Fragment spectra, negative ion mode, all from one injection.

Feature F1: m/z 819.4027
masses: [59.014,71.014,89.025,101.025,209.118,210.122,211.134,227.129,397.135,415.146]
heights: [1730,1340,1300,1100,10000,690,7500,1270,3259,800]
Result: Low-mass fragments fit 101.025 C4H5O3-, 89.025 C3H5O3-, 71.014 C3H3O2-, 59.014 C2H3O2-. Collision energy 27.5.

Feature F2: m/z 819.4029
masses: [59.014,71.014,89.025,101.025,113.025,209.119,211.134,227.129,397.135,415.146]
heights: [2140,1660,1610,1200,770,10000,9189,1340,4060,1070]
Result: Low-mass fragments fit 113.025 C5H5O3-, 101.025 C4H5O3-, 89.025 C3H5O3-, 71.014 C3H3O2-, 59.014 C2H3O2-. Often a marker: 89.025 (lactate); isomers are possible. Collision energy 27.5.

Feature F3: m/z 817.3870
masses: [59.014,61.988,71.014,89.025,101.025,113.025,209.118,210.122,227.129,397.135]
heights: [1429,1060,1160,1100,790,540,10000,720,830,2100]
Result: Low-mass fragments fit 113.025 C5H5O3-, 101.025 C4H5O3-, 89.025 C3H5O3-, 71.014 C3H3O2-, 59.014 C2H3O2-. Collision energy 27.5.

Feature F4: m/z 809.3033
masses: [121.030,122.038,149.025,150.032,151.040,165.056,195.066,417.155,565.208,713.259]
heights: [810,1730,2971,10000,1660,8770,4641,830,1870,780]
annotation: ["C7H5O2-","C7H6O2-•","C8H5O3-","C8H6O3-•","C8H7O3-","C9H9O3-","C10H11O4-","C22H25O8-","C31H33O10-",null]
Result: [M-H]- of C42H50O16; a weak lead is COc1cc(C(O)C(CO)Oc2c(OC)cc(C3OCC4C(c5cc(OC)c(OC(CO)C(O)c6ccc(O)c(OC)c6)c(OC)c5)OCC34)cc2OC)ccc1O or something close to it. Confidence 0.52. Collision energy 27.5.
Possible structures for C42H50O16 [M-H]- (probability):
- 0.17 COc1cc(C(O)C(CO)Oc2c(OC)cc(C3OCC4C(c5cc(OC)c(OC(CO)C(O)c6ccc(O)c(OC)c6)c(OC)c5)OCC34)cc2OC)ccc1O
- 0.08 COc1cc(C(O)C(CO)Oc2ccc(C(O)C(CO)Oc3c(OC)cc(C4OCC5C(c6cc(OC)c(O)c(OC)c6)OCC45)cc3OC)cc2OC)ccc1O
- 0.03 COc1cc(C(O)C(CO)Oc2c(OC)cc(C3OCC4C(c5cc(OC)c(OC(CO)C(O)c6cccc(O)c6OC)c(OC)c5)OCC34)cc2OC)ccc1O
- 0.72 none of these

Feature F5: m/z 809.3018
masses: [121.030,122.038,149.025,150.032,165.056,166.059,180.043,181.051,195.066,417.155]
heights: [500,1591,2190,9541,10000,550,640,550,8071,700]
annotation: ["C7H5O2-","C7H6O2-•","C8H5O3-","C8H6O3-•","C9H9O3-",null,null,"C9H9O4-","C10H11O4-",null]
Result: [M-H]- of C42H50O16; a weak lead is COc1cc(C(O)C(CO)Oc2c(OC)cc(C3OCC4C(c5cc(OC)c(OC(CO)C(O)c6ccc(O)c(OC)c6)c(OC)c5)OCC34)cc2OC)ccc1O or something close to it. Confidence 0.52. Collision energy 27.5.
Possible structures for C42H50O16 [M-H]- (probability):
- 0.17 COc1cc(C(O)C(CO)Oc2c(OC)cc(C3OCC4C(c5cc(OC)c(OC(CO)C(O)c6ccc(O)c(OC)c6)c(OC)c5)OCC34)cc2OC)ccc1O
- 0.08 COc1cc(C(O)C(CO)Oc2ccc(C(O)C(CO)Oc3c(OC)cc(C4OCC5C(c6cc(OC)c(O)c(OC)c6)OCC45)cc3OC)cc2OC)ccc1O
- 0.03 COc1cc(C(O)C(CO)Oc2c(OC)cc(C3OCC4C(c5cc(OC)c(OC(CO)C(O)c6cccc(O)c6OC)c(OC)c5)OCC34)cc2OC)ccc1O
- 0.72 none of these

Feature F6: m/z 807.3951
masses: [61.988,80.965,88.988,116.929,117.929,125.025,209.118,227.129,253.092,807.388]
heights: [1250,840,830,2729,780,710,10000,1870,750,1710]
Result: Low-mass fragments fit 125.025 C6H5O3-. Collision energy 27.5.

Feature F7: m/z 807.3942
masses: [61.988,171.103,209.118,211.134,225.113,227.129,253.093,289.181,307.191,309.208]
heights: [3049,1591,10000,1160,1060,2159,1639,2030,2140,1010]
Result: Low-mass fragments fit 171.103 C9H15O3-. Collision energy 27.5.

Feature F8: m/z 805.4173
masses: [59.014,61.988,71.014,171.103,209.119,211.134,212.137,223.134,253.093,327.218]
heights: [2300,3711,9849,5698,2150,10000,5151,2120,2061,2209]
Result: Low-mass fragments fit 171.103 C9H15O3-, 71.014 C3H3O2-, 59.014 C2H3O2-. Collision energy 27.5.

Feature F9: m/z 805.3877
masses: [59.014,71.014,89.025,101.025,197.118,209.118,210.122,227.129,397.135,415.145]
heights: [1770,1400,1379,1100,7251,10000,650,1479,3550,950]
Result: Low-mass fragments fit 101.025 C4H5O3-, 89.025 C3H5O3-, 71.014 C3H3O2-, 59.014 C2H3O2-. Collision energy 27.5.

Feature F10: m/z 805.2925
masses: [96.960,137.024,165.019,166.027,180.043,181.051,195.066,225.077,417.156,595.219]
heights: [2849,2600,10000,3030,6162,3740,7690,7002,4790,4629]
annotation: [null,"C7H5O3-","C8H5O4-","C8H6O4-•","C9H8O4-•","C9H9O4-","C10H11O4-","C11H13O5-","C22H25O8-","C32H35O11-"]
Result: [M-H]- of C39H50O18; a weak lead is COc1cc(C(O)C(CO)Oc2c(OC)cc(C3OCC4C(c5cc(OC)c(OC6OC(CO)C(O)C(O)C6O)c(OC)c5)OCC34)cc2OC)cc(OC)c1O or something close to it. Confidence 0.52. Collision energy 27.5.

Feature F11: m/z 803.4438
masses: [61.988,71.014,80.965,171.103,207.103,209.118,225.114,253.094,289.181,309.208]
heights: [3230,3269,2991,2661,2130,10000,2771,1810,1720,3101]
annotation: [null,"C3H3O2-",null,"C9H15O3-","C12H15O3-","C12H17O3-","C12H17O4-","C9H17O8-","C18H25O3-","C18H29O4-"]
Result: Tentative composition C40H67O16-. Confidence 0.63. Collision energy 27.5.

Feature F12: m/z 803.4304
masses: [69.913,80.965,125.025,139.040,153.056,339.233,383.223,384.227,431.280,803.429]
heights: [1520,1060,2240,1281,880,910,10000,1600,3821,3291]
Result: Low-mass fragments fit 153.056 C8H9O3-, 139.040 C7H7O3-, 125.025 C6H5O3-. Collision energy 27.5.

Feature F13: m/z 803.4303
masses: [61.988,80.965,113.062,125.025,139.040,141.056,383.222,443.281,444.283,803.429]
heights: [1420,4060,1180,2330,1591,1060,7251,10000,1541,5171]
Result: Low-mass fragments fit 141.056 C7H9O3-, 139.040 C7H7O3-, 125.025 C6H5O3-. Collision energy 27.5.

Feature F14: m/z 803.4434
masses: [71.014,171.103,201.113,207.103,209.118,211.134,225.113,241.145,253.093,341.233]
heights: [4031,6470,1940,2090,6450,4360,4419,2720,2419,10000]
annotation: ["C3H3O2-","C9H15O3-","C10H17O4-","C12H15O3-","C12H17O3-","C12H19O3-","C12H17O4-","C13H21O4-","C9H17O8-","C19H33O5-"]
Result: Tentative composition C40H67O16-. Confidence 0.81. Collision energy 27.5.

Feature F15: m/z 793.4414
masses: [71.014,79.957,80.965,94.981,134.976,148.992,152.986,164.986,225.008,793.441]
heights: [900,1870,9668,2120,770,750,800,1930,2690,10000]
annotation: ["C3H3O2-",null,"HO3S-","CH3O3S-","C3H3O4S-","C4H5O4S-","C3H5O5S-","C4H5O5S-","C6H9O7S-","C39H69O14S- precursor"]
Result: A weak lead: SQDG 30:2;O2, C39H70O14S, [M-H]-. Confidence 0.57. Collision energy 27.5.

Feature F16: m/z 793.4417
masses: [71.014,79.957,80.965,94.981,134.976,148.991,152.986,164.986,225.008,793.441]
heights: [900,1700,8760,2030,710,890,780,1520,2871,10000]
annotation: ["C3H3O2-",null,"HO3S-","CH3O3S-","C3H3O4S-","C4H5O4S-","C3H5O5S-","C4H5O5S-","C6H9O7S-","C39H69O14S- precursor"]
Result: A weak lead: SQDG 30:2;O2, C39H70O14S, [M-H]-. Confidence 0.57. Collision energy 27.5.

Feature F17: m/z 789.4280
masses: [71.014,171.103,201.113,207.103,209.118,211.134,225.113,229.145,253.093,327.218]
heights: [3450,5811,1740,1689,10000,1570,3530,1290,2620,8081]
annotation: ["C3H3O2-","C9H15O3-","C10H17O4-","C12H15O3-","C12H17O3-","C12H19O3-","C12H17O4-","C12H21O4-","C9H17O8-","C18H31O5-"]
Result: Likely formula C39H66O16 ([M-H]-, ion C39H65O16-). Confidence 0.80. Collision energy 27.5.

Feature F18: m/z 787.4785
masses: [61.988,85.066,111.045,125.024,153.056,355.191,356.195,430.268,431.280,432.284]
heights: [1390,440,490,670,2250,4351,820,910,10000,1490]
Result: Low-mass fragments fit 153.056 C8H9O3-, 125.024 C6H5O3-. Collision energy 27.5.

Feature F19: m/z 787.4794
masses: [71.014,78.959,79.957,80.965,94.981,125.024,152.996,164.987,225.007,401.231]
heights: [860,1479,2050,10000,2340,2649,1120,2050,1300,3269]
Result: Low-mass fragments fit 125.024 C6H5O3-, 71.014 C3H3O2-. Collision energy 27.5.

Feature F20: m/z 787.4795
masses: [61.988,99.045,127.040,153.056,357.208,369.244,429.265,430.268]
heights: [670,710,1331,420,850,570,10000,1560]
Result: Low-mass fragments fit 127.040 C6H7O3-, 99.045 C5H7O2-. Collision energy 27.5.

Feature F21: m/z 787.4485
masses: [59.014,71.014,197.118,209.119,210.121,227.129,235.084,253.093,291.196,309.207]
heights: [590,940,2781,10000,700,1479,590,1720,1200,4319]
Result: Low-mass fragments fit 71.014 C3H3O2-, 59.014 C2H3O2-. Collision energy 27.5.

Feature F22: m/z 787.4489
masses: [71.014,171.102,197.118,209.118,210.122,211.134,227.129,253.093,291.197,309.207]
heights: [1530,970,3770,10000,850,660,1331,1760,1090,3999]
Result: Low-mass fragments fit 71.014 C3H3O2-. Collision energy 27.5.

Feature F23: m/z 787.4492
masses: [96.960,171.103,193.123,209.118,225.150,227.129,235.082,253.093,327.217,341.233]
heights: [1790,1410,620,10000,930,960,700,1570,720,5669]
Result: Low-mass fragments fit 171.103 C9H15O3-. Collision energy 27.5.

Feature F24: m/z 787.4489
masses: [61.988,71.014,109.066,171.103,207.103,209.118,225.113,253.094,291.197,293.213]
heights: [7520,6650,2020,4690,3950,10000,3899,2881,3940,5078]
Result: Low-mass fragments fit 171.103 C9H15O3-, 109.066 C7H9O-, 71.014 C3H3O2-. Collision energy 27.5.

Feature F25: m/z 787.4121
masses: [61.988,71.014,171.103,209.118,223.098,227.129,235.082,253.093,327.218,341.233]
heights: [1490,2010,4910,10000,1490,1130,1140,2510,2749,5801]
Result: Low-mass fragments fit 171.103 C9H15O3-, 71.014 C3H3O2-. Collision energy 27.5.

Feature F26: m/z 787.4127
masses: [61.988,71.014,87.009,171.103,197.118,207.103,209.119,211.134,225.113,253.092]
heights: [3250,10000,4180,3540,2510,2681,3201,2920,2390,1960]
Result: Low-mass fragments fit 171.103 C9H15O3-, 87.009 C3H3O3-, 71.014 C3H3O2-. Collision energy 27.5.

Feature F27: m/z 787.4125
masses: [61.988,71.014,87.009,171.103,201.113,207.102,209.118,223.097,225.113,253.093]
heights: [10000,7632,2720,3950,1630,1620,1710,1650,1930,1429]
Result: Low-mass fragments fit 171.103 C9H15O3-, 87.009 C3H3O3-, 71.014 C3H3O2-. Collision energy 27.5.

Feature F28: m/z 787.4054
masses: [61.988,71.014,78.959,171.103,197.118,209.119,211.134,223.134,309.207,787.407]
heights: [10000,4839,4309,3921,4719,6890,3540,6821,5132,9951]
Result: Low-mass fragments fit 171.103 C9H15O3-, 71.014 C3H3O2-. Collision energy 27.5.

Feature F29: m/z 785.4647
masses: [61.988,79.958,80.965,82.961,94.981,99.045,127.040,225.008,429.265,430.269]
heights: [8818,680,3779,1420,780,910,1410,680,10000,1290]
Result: Low-mass fragments fit 127.040 C6H7O3-, 99.045 C5H7O2-. Collision energy 27.5.

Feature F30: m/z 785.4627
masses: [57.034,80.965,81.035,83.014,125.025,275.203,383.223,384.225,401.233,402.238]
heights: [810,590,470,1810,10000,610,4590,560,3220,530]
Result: Low-mass fragments fit 125.025 C6H5O3-, 83.014 C4H3O2-, 57.034 C3H5O-. Collision energy 27.5.

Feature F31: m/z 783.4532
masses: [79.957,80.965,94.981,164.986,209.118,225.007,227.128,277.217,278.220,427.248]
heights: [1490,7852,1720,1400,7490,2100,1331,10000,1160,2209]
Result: No confident match or formula. Collision energy 27.5.

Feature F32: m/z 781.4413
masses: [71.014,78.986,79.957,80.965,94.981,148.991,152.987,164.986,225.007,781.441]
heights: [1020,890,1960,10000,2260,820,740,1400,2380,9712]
annotation: ["C3H3O2-","CH3O2S-",null,"HO3S-","CH3O3S-","C4H5O4S-","C3H5O5S-","C4H5O5S-","C6H9O7S-","C38H69O14S- precursor"]
Result: A weak lead: SQDG 29:1;O2, C38H70O14S, [M-H]-. Confidence 0.51. Collision energy 27.5.

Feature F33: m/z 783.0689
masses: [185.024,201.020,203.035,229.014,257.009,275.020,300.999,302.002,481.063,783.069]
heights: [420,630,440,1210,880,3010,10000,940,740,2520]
annotation: [null,null,"C11H7O4-",null,null,"C13H7O7-",null,null,null,"C34H23O22- precursor"]
Result: [M-H]- of C34H24O22; a weak lead is O=C1OC2C(O)OC3COC(=O)c4cc(O)c(O)c(O)c4-c4c(cc(O)c(O)c4O)C(=O)OC3C2OC(=O)c2cc(O)c(O)c(O)c2-c2cc1c(O)c(O)c2O or something close to it. Class: Tannins. Confidence 0.53. Collision energy 27.5.
Possible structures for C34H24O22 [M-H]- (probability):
- 0.35 Pedunculagin, O=C1OCC2OC(O)C3OC(=O)c4cc(O)c(O)c(O)c4-c4c(cc(O)c(O)c4O)C(=O)OC3C2OC(=O)c2cc(O)c(O)c(O)c2-c2c1cc(O)c(O)c2O
- 0.05 O=C1OCC2OC(O)C3OC(=O)c4cc(O)c(O)c(O)c4-c4c(cc(O)c(O)c4O)C(=O)OC2C3OC(=O)c2cc(O)c(O)c(O)c2-c2c1cc(O)c(O)c2O
- 0.04 O=C1OC2C(O)OC3COC(=O)c4cc(O)c(O)c(O)c4-c4c(cc(O)c(O)c4O)C(=O)OC3C2OC(=O)c2cc(O)c(O)c(O)c2-c2cc1c(O)c(O)c2O
- 0.03 O=C1OCC2OC3OC(=O)c4cc(O)c(O)c(O)c4-c4c(cc(O)c(O)c4O)C(=O)OC(C3O)C2OC(=O)c2cc(O)c(O)c(O)c2-c2c1cc(O)c(O)c2O
- 0.53 none of these

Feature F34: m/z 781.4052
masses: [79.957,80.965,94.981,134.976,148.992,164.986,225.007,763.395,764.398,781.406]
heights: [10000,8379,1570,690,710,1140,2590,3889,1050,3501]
annotation: [null,"HO3S-","CH3O3S-","C3H3O4S-","C4H5O4S-","C4H5O5S-","C6H9O7S-","C37H63O14S- loss of H2O",null,"C37H65O15S- precursor"]
Result: Likely formula C37H66O15S ([M-H]-, ion C37H65O15S-). Confidence 0.76. Collision energy 27.5.

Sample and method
Study organism: Syzygium hancei
MS platform: Q Exactive
Study: Reference metabolome of Syzygium hancei, several tissues, redundant spectra removed
